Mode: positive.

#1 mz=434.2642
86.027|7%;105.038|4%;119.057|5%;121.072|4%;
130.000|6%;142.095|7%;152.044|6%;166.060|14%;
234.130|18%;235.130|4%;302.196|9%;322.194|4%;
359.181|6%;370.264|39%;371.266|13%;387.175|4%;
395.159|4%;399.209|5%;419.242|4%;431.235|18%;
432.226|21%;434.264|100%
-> Formula: undetermined. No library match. It comes off at 5.7 min.

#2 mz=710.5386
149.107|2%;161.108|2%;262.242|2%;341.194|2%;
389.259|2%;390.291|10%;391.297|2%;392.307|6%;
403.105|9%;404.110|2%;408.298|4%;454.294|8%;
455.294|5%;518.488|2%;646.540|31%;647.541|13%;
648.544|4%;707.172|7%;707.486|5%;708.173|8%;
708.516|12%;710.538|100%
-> Fragments with one fitting formula: 161.108 C10H13N2+, 149.107 C9H13N2+. Formula: undetermined. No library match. It comes off at 9.2 min.

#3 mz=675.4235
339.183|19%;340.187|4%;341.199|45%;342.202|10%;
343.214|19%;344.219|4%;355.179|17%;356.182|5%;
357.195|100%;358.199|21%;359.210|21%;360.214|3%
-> Formula candidates: C37H59N2O9+ (score 0.10, explains 94%). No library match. It comes off at 3.4 min.

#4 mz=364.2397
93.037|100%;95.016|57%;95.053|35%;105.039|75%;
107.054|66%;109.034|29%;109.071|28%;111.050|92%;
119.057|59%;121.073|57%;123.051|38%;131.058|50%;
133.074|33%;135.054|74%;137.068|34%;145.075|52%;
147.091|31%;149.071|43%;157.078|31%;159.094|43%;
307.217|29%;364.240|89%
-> Fragments with one fitting formula: 145.075 C9H9N2+. Formula: undetermined. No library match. It comes off at 3.4 min.

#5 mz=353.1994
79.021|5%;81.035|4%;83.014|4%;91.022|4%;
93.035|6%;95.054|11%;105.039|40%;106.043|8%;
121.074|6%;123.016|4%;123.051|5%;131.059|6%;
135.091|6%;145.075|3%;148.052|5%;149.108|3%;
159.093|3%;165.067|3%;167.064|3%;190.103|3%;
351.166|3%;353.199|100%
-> Fragments with one fitting formula: 149.108 C9H13N2+. Formula: undetermined. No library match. It comes off at 6.9 min.

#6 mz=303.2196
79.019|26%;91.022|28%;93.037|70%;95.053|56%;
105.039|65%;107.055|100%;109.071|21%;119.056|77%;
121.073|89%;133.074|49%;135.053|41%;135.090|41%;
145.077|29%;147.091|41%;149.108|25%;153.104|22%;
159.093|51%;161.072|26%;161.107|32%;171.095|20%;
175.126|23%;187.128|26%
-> Fragments with one fitting formula: 149.108 C9H13N2+. Formula: undetermined. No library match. It comes off at 9.8 min.

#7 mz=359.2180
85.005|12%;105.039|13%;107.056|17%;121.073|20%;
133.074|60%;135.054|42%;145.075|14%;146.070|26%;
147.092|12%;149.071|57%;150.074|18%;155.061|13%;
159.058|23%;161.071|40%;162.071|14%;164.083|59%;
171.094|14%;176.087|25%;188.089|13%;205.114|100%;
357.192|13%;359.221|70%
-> Fragments with one fitting formula: 155.061 C10H7N2+. Formula: undetermined. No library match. It comes off at 0.6 min.

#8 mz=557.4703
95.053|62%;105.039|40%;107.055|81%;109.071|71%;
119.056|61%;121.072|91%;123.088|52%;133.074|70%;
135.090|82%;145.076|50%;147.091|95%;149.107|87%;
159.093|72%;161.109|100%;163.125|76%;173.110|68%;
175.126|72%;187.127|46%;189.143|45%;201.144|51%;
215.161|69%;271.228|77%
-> Fragments with one fitting formula: 149.107 C9H13N2+, 145.076 C9H9N2+. Formula: undetermined. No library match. It comes off at 7.5 min.

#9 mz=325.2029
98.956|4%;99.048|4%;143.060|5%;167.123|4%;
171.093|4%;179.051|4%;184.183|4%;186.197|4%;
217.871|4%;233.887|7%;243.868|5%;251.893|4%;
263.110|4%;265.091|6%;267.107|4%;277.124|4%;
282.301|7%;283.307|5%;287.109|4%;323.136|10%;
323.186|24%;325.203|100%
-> Mass differences fit C2H8NO4P to 184.183. Fragments with one fitting formula: 143.060 C9H7N2+. Formula: undetermined. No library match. It comes off at 10.0 min.

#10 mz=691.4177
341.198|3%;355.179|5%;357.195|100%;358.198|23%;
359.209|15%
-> Formula candidates: C37H59N2O10+ (score 0.12, explains 95%). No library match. It comes off at 3.2 min.

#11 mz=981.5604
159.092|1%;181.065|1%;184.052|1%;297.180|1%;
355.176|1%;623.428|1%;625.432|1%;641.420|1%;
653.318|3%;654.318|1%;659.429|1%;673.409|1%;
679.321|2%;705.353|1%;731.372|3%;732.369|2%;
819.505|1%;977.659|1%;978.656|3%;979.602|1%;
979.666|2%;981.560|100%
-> Mass differences fit C6H10O5 to 819.505. Formula: undetermined. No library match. It comes off at 8.3 min.

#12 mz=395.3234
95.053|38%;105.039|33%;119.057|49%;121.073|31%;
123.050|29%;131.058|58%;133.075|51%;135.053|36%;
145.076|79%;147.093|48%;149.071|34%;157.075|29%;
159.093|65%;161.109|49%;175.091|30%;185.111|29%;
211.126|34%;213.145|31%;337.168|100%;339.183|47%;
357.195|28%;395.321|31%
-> Fragments with one fitting formula: 145.076 C9H9N2+. Formula: undetermined. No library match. It comes off at 4.4 min.

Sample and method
Source: Sarcophyton glaucum
Instrument: maXis
This injection: method: C18 reverse phase, ESI positive, maXis; strain: S. glaucum clade F; material: soft coral crude extract; latitude and longitude as deposited: 7.27 N, 134.53 E; setting: Short Drop-Off; extract: dichloromethane-methanol (1:1)
Data set: Sarcophyton coral samples from Palau
Repository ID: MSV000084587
